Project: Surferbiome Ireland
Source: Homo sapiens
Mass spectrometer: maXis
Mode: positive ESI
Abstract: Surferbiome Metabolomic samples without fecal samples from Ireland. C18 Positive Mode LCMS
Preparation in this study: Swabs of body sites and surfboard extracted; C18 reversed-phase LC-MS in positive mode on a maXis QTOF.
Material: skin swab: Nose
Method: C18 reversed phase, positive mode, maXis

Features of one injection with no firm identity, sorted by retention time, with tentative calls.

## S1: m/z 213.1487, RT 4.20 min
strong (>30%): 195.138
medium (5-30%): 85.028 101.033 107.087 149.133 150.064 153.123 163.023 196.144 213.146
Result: The ion is C12H21O3+. Some main peaks are unassigned, so the spectrum may be mixed.

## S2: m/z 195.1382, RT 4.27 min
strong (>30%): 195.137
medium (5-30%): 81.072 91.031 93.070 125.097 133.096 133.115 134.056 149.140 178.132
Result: The ion is C12H19O2+. Some main peaks are unassigned, so the spectrum may be mixed.

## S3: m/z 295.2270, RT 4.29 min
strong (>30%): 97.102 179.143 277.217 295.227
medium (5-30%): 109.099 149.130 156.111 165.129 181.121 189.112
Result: The ion is C18H31O3+.

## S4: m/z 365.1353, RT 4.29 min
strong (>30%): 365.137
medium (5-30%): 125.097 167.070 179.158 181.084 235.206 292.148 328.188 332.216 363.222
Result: Ion formula probably C20H22NaO5+. This ion alone may not settle the call.

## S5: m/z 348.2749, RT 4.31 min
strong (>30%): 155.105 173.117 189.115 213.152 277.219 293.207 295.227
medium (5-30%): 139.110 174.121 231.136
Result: Ion formula probably C18H38NO5+. Some main peaks are unassigned, so the spectrum may be mixed.

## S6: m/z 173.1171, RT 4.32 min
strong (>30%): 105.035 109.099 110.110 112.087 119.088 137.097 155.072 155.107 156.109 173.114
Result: Mass differences fit H2O to 155.107. Fragments with one fitting formula: 155.107 C9H15O2+. Formula: undetermined. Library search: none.

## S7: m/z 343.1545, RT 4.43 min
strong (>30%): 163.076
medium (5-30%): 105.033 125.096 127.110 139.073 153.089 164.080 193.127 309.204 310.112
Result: Likely Di(propylene glycol) dibenzoate, CC(COCC(C)OC(=O)c1ccccc1)OC(=O)c1ccccc1 or a close isomer (C20H22O5, [M+H]+). Estimated probability 0.74.
Possible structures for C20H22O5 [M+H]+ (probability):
  0.43 Di(propylene glycol) dibenzoate, CC(COCC(C)OC(=O)c1ccccc1)OC(=O)c1ccccc1
  0.09 3-(3-benzoyloxypropoxy)propyl benzoate, O=C(OCCCOCCCOC(=O)c1ccccc1)c1ccccc1
  0.05 2-(2-benzoyloxypropoxy)propyl benzoate, CC(COC(=O)c1ccccc1)OCC(C)OC(=O)c1ccccc1
  0.43 not listed
Peak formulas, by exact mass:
  163.076 C10H11O2+
  125.096 C8H13O+
  105.033 C7H5O+

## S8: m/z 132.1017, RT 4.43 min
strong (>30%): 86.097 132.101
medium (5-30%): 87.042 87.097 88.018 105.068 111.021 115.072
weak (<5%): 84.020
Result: The ion is C6H14NO2+. This scan alone may not settle the call.

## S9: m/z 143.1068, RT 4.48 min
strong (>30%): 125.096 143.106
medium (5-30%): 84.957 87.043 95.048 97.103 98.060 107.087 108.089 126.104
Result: Ion C8H15O2+, likely [M+H]+ of C8H14O2; structure open.

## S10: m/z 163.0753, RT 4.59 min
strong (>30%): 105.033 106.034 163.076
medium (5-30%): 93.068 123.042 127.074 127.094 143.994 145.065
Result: The ion is C10H11O2+.

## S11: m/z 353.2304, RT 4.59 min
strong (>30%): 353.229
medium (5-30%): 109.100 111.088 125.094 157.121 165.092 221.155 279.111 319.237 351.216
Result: Formula: undetermined. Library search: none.

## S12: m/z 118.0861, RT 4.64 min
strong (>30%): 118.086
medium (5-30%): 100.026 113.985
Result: Ion formula probably C5H12NO2+. This scan alone may not settle the call.

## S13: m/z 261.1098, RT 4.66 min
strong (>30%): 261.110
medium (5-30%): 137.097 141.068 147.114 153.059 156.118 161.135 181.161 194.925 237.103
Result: Ion formula probably C13H18NaO4+. This ion alone may not settle the call.

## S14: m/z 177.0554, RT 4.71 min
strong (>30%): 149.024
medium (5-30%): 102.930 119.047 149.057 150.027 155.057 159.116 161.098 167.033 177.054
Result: Tentatively Monoethyl phthalate, CCOC(=O)c1ccccc1C(=O)O (C10H10O4, [M+H-H2O]+). This scan alone may not settle the call. Estimated probability 0.70.
Possible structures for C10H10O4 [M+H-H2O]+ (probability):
  0.70 Monoethyl phthalate, CCOC(=O)c1ccccc1C(=O)O
  0.30 not listed
Peak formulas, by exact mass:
  177.054 precursor
  149.024 C8H5O3+ (C2H4 lost)

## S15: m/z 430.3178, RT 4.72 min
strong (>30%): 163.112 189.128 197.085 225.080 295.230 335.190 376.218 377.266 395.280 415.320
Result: Ion formula probably C23H44NO6+. Some main peaks are unassigned, so the spectrum may be mixed.

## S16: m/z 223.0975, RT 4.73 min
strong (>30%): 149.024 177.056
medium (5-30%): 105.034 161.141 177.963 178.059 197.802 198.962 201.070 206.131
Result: The ion is C12H15O4+. This scan alone may not settle the call. Some main peaks are unassigned, so the spectrum may be mixed.

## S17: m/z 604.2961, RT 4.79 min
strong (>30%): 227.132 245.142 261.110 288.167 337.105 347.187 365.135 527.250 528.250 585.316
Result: Ion formula probably C28H46NO13+. This ion alone may not settle the call.

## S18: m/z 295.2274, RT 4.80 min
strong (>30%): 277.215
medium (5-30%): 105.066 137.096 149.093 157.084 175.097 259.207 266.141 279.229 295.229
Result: The ion is C18H31O3+. Some main peaks are unassigned, so the spectrum may be mixed.

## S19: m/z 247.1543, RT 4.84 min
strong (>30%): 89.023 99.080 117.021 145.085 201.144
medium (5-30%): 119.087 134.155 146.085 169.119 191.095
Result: Ion C12H23O5+, likely [M+H]+ of C12H22O5; structure open. Some main peaks are unassigned, so the spectrum may be mixed.

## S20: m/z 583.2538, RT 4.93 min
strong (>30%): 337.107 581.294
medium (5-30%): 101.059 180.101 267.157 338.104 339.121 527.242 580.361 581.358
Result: Formula: undetermined. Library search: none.

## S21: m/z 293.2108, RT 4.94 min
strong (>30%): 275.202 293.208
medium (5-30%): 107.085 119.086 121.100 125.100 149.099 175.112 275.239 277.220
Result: Fragments with one fitting formula: 119.086 C9H11+, 107.085 C8H11+. Formula: undetermined. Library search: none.

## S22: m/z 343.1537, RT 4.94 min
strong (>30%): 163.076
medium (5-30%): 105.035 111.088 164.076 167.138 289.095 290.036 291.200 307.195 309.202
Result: Likely Di(propylene glycol) dibenzoate, CC(COCC(C)OC(=O)c1ccccc1)OC(=O)c1ccccc1 or a close isomer (C20H22O5, [M+H]+). Estimated probability 0.74.
Possible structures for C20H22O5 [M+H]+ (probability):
  0.43 Di(propylene glycol) dibenzoate, CC(COCC(C)OC(=O)c1ccccc1)OC(=O)c1ccccc1
  0.07 3-(3-benzoyloxypropoxy)propyl benzoate, O=C(OCCCOCCCOC(=O)c1ccccc1)c1ccccc1
  0.05 2-(2-benzoyloxypropoxy)propyl benzoate, CC(COC(=O)c1ccccc1)OCC(C)OC(=O)c1ccccc1
  0.45 not listed
Peak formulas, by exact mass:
  163.076 C10H11O2+

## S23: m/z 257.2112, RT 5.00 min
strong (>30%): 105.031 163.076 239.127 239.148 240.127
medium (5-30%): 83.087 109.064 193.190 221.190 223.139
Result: Ion formula probably C15H29O3+. Some main peaks are unassigned, so the spectrum may be mixed.

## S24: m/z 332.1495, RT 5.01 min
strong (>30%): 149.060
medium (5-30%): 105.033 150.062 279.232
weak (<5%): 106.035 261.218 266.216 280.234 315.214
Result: Likely Diethylene glycol dibenzoate, O=C(OCCOCCOC(=O)c1ccccc1)c1ccccc1 or a close isomer (C18H18O5, [M+NH4]+). Class: Benzene and substituted derivatives. Estimated probability 0.82.
Possible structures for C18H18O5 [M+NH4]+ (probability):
  0.45 Diethylene glycol dibenzoate, O=C(OCCOCCOC(=O)c1ccccc1)c1ccccc1
  0.55 not listed
Peak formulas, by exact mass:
  149.060 C9H9O2+
  105.033 C7H5O+

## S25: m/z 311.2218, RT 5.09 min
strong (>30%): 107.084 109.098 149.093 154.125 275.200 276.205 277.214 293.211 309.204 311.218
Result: The ion is C18H31O4+. Some main peaks are unassigned, so the spectrum may be mixed.

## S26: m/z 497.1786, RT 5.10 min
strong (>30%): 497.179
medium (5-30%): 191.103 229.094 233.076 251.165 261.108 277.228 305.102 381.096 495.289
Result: Ion formula probably C25H30NaO9+. This ion alone may not settle the call.

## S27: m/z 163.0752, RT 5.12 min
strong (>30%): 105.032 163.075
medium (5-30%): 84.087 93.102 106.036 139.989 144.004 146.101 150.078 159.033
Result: The ion is C10H11O2+. This scan alone may not settle the call. Some main peaks are unassigned, so the spectrum may be mixed.

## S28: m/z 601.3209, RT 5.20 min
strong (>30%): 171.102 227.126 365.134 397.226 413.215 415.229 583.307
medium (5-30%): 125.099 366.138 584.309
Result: Mass differences fit H2O to 583.307. Formula: undetermined. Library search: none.

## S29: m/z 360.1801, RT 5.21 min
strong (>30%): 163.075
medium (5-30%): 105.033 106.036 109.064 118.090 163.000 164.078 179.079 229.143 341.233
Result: Ion formula probably C20H26NO5+. Estimated probability 0.82.
Peak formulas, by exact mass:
  229.143 C12H21O4+
  163.075 C10H11O2+
  109.064 C7H9O+
  105.033 C7H5O+

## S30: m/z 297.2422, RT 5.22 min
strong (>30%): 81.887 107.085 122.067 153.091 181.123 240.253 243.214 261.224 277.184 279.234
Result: The ion is C18H33O3+. This scan alone may not settle the call. Some main peaks are unassigned, so the spectrum may be mixed.

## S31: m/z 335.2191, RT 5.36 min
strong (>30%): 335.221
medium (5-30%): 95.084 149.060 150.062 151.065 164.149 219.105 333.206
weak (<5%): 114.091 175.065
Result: Ion formula probably C18H32NaO4+. This ion alone may not settle the call.

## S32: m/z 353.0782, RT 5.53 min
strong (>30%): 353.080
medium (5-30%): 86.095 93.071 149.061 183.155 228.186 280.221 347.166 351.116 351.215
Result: Formula: undetermined. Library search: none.

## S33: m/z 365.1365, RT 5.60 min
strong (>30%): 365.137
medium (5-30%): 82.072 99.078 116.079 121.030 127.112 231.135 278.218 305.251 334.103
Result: Ion formula probably C20H22NaO5+. This ion alone may not settle the call.

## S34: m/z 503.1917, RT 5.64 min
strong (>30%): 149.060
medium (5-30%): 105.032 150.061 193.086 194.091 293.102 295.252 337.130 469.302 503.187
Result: Ion C26H31O10+, likely [M+H]+ of C26H30O10; structure open. This scan alone may not settle the call. Estimated probability 0.91.
Possible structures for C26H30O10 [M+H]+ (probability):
  0.20 O=C(CCC(=O)OCCOCCOC(=O)c1ccccc1)OCCOCCOC(=O)c1ccccc1 (in silico)
  0.80 not listed
Peak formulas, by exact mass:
  503.187 precursor
  293.102 C15H17O6+
  193.086 C11H13O3+
  149.060 C9H9O2+
